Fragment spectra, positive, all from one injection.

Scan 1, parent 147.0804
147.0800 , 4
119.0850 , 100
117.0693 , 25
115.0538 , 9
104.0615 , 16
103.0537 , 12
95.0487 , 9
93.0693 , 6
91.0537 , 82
Tentatively 2,4,6-trimethylbenzoic acid, Cc1cc(C)c(C(=O)O)c(C)c1 (C10H12O2, [M+H-H2O]+). Eluted at 755 s.
Chance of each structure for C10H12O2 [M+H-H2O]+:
0.53 2,4,6-trimethylbenzoic acid, Cc1cc(C)c(C(=O)O)c(C)c1
0.47 other
Peak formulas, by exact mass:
m/z 91.0537 C7H7+ (loss of C3H4O)
m/z 93.0693 C7H9+ (loss of C3H2O)
m/z 95.0487 C6H7O+ (loss of C4H4)
m/z 103.0537 C8H7+ (loss of C2H4O)
m/z 104.0615 C8H8+•
m/z 115.0538 C9H7+ (loss of CH4O)
m/z 117.0693 C9H9+ (loss of CH2O)
m/z 119.0850 C9H11+ (loss of CO)
m/z 147.0800 C10H11O+ (precursor)

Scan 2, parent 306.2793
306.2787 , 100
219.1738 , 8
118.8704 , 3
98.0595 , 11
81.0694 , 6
Tentatively the lipid FA 16:2 amide of pyrrolidine (C20H35NO, [M+H]+). Eluted at 746 s.
Peak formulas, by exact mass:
m/z 81.0694 C6H9+
m/z 98.0595 C5H8NO+
m/z 219.1738 C15H23O+ (loss of C5H13N)
m/z 306.2787 C20H36NO+ (precursor)

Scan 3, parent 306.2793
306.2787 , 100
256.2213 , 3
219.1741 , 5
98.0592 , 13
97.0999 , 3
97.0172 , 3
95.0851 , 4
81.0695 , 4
Tentatively the lipid FA 16:2 amide of pyrrolidine (C20H35NO, [M+H]+). Eluted at 753 s.
Peak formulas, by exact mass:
m/z 81.0695 C6H9+
m/z 95.0851 C7H11+
m/z 97.0999 C7H13+
m/z 98.0592 C5H8NO+
m/z 219.1741 C15H23O+ (loss of C5H13N)
m/z 306.2787 C20H36NO+ (precursor)

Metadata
Source: Sorghum bicolor
Acquired on: Orbitrap Fusion
Preparation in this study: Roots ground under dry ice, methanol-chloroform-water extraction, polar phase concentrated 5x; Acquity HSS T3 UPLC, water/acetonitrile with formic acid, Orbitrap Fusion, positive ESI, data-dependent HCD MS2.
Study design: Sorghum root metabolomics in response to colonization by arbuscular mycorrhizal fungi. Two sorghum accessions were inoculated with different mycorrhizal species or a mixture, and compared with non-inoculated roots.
Material: root
Method: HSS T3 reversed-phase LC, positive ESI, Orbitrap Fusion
Strain: accession PI56
Study: Sorghum Root Metabolomics
Keywords: Sorghum, root, plant
